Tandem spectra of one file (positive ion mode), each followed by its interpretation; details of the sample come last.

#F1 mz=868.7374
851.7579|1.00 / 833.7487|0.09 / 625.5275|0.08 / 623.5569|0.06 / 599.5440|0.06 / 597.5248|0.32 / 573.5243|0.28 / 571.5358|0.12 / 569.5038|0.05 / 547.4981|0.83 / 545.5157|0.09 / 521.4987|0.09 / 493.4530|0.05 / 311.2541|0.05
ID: Peaks explained: 597.5248 C40H69O3+, 573.5243 C38H69O3+, 545.5157 C33H69O5+. Tentative composition C55H98NO6+. Confidence 0.82. Elutes at 26.4 min.

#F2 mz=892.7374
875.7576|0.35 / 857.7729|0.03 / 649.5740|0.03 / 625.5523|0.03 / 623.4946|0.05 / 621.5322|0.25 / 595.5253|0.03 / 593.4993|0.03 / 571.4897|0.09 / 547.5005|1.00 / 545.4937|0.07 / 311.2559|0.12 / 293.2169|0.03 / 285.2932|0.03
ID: Composition C57H98NO6+; not identified further. This scan alone may not settle the call. Elutes at 26.3 min.

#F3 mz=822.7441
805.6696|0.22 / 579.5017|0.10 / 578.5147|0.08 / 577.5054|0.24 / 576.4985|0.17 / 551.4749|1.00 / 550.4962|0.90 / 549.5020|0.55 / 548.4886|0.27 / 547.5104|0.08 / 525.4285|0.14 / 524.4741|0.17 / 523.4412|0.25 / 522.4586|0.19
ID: Tentative composition C51H98NO6+. The selected precursor is its M+2 isotope peak. Elutes at 27.1 min.

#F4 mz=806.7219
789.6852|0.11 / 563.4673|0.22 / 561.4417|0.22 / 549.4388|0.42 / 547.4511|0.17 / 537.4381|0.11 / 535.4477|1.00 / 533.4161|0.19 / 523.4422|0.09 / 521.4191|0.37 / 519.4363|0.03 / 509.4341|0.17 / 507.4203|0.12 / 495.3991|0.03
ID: Fragments: 563.4673 C35H63O5+, 521.4191 C32H57O5+. Tentative composition C50H96NO6+. Much of the strong signal is not assigned to this ion. Elutes at 26.9 min.

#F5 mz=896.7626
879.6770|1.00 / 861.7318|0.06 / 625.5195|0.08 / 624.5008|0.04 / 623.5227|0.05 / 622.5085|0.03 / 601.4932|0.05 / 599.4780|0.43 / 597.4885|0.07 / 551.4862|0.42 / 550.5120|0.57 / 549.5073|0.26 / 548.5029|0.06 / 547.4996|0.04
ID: Tentative composition C57H100NO6+. The selected precursor is its M+2 isotope peak. Elutes at 26.7 min.

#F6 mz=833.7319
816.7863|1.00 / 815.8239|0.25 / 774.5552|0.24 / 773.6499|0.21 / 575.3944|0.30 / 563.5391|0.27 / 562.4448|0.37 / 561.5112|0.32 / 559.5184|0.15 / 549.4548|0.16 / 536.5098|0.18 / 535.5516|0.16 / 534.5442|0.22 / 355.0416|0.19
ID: Tentative composition C51H97N2O6+. This ion alone may not settle the call. Elutes at 26.5 min.

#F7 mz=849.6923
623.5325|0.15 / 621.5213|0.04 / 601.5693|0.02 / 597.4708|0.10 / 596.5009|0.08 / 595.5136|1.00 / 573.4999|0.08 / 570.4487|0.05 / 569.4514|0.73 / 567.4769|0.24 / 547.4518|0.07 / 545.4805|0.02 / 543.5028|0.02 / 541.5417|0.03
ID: Tentative composition C53H94NaO6+. This scan alone may not settle the call. Elutes at 26.6 min.

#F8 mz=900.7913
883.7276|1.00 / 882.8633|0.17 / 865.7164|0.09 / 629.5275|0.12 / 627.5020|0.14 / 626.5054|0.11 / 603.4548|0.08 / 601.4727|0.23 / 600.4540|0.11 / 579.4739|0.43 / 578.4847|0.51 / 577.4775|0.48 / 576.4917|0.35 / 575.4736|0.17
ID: Tentative composition C57H104NO6+. The selected precursor is its M+2 isotope peak. Elutes at 27.4 min.

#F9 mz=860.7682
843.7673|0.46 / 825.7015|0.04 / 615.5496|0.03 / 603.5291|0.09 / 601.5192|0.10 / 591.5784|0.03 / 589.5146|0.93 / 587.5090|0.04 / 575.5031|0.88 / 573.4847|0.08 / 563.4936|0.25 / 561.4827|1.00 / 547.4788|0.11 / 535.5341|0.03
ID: Tentative composition C54H102NO6+. This scan alone may not settle the call. Elutes at 27.3 min.

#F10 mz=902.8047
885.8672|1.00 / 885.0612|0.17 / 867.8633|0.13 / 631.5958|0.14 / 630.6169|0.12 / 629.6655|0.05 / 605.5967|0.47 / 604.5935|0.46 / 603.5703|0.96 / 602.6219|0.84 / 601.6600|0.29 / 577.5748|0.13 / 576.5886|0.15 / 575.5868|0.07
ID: Tentative composition C57H106NO6+. The selected precursor is its M+2 isotope peak. Elutes at 27.6 min.

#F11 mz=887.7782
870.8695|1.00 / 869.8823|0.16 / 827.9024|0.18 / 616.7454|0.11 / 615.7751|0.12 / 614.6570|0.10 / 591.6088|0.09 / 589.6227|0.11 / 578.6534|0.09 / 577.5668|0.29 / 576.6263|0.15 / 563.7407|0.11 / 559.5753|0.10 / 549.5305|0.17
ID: Composition C55H103N2O6+; not identified further. This ion alone may not settle the call. Elutes at 27.1 min.

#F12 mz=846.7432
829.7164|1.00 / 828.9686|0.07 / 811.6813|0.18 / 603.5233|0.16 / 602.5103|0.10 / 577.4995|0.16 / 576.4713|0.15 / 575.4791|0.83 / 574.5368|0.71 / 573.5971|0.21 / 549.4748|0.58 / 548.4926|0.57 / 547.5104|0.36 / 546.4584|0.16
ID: Neutral losses: NH3 to 829.7164. Composition C53H98NO6+; not identified further. The selected precursor is its M+2 isotope peak. Elutes at 26.6 min.

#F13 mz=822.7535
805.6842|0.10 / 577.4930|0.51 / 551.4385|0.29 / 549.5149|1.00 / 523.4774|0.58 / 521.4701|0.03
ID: Composition C51H100NO6+; not identified further. This scan alone may not settle the call. Elutes at 27.5 min.

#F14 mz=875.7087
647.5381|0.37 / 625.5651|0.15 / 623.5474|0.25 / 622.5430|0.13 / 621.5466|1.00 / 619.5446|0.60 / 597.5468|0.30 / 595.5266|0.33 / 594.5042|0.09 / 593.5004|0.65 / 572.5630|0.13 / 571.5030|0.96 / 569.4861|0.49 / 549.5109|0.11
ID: Tentative composition C55H96NaO6+. Elutes at 27.0 min.

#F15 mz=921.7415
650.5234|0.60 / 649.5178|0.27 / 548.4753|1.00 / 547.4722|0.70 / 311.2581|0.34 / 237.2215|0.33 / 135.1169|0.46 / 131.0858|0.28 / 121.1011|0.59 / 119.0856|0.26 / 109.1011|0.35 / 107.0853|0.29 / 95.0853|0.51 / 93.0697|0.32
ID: Fragments with one fitting formula: 135.1169 C10H15+, 121.1011 C9H13+, 109.1011 C8H13+, 95.0853 C7H11+, 93.0697 C7H9+. No confident formula. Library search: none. Elutes at 26.5 min.

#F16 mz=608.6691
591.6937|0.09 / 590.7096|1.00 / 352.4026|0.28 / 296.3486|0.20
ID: Tentative composition C41H86NO+. Elutes at 26.8 min.

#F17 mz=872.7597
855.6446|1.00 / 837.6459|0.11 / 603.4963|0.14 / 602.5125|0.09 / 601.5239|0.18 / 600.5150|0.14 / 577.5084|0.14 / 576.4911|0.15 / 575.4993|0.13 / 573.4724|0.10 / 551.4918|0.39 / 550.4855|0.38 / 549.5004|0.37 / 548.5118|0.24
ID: Composition C55H100NO6+; not identified further. The selected precursor is its M+2 isotope peak. Elutes at 26.9 min.

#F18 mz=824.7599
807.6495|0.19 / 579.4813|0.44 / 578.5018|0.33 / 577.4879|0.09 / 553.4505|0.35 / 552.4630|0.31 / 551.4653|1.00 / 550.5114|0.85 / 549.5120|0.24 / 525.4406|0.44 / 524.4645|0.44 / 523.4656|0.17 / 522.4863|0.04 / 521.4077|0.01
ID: Tentative composition C51H100NO6+. The selected precursor is its M+2 isotope peak. Elutes at 27.5 min.

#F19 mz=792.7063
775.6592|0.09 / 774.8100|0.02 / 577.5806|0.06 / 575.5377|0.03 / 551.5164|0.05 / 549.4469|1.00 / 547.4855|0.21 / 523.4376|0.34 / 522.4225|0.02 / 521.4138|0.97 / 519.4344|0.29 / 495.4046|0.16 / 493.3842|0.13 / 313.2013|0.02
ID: Fragment formulas: 523.4376 C32H59O5+, 495.4046 C30H55O5+. Composition C49H94NO6+; not identified further. Elutes at 26.8 min.

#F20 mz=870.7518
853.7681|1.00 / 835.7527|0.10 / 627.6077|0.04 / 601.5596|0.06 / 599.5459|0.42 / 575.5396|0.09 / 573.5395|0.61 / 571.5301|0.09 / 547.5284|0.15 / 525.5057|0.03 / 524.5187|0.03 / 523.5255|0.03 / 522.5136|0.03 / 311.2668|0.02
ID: Tentative composition C55H100NO6+. This scan alone may not settle the call. Much of the strong signal is not assigned to this ion. Elutes at 26.7 min.

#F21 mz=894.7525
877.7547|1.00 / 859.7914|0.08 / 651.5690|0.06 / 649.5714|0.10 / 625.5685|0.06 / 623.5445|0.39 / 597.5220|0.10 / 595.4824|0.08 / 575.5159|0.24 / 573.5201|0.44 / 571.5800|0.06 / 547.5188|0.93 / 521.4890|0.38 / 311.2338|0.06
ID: Assigned ions: 651.5690 C44H75O3+, 597.5220 C40H69O3+, 575.5159 C41H67O+, 571.5800 C40H75O+. Tentative composition C57H100NO6+. Elutes at 26.6 min.

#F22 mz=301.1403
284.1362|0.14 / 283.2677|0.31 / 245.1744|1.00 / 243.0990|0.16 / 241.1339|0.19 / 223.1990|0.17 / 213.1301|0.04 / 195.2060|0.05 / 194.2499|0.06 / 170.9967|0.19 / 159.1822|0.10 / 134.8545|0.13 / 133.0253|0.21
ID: Tentative composition C16H22NaO4+. This scan alone may not settle the call. Elutes at 26.7 min.

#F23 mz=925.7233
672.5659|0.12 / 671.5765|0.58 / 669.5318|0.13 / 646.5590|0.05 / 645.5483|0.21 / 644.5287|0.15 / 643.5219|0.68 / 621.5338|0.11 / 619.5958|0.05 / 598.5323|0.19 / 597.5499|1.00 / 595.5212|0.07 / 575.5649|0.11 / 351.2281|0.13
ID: Tentative composition C59H98NaO6+. This scan alone may not settle the call. Elutes at 26.8 min.

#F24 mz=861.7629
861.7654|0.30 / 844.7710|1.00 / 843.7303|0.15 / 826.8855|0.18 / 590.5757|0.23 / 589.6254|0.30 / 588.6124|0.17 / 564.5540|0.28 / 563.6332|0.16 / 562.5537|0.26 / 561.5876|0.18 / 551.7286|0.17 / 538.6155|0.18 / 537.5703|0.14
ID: Tentative composition C53H101N2O6+. This ion alone may not settle the call. Elutes at 27.0 min.

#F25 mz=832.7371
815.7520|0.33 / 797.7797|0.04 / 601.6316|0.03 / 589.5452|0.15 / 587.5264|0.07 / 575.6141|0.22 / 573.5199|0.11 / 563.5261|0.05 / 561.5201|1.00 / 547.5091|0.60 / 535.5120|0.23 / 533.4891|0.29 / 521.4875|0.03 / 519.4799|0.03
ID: Composition C52H98NO6+; not identified further. This scan alone may not settle the call. Elutes at 26.8 min.

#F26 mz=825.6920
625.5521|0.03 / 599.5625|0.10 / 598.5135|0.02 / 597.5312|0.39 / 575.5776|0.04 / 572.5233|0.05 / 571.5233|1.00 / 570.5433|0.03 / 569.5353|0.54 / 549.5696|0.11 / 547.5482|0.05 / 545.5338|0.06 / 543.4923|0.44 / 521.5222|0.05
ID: Composition C51H94NaO6+; not identified further. This scan alone may not settle the call. Elutes at 27.1 min.

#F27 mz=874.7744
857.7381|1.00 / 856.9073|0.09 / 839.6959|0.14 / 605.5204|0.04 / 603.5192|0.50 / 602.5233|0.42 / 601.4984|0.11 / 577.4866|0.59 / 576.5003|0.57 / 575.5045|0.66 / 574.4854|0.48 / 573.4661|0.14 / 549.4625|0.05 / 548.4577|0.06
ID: Tentative composition C55H102NO6+. The selected precursor is its M+2 isotope peak. Elutes at 27.1 min.

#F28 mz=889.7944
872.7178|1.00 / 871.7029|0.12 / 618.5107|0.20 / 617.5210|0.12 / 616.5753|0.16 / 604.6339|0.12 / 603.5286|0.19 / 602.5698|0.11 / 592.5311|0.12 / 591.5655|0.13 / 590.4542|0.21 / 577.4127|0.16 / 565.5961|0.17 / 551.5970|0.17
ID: Tentative composition C55H105N2O6+. This ion alone may not settle the call. Elutes at 27.5 min.

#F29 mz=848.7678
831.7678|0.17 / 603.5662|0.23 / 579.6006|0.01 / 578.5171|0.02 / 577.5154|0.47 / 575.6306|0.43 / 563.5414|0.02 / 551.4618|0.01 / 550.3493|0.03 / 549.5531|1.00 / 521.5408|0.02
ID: Tentative composition C53H102NO6+. Elutes at 27.4 min.

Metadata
Organism: Homo sapiens
Instrument: LTQ Orbitrap Velos
Treatment: Zika virus infection
Method: positive ion mode lipidomics, LC-MS/MS
Time: 48 h post infection
Material: cultured cells (lipid extract)
Strain: Huh7 cell line
Study: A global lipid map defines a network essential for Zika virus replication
Tags: lipidomics, Zika virus
Accession: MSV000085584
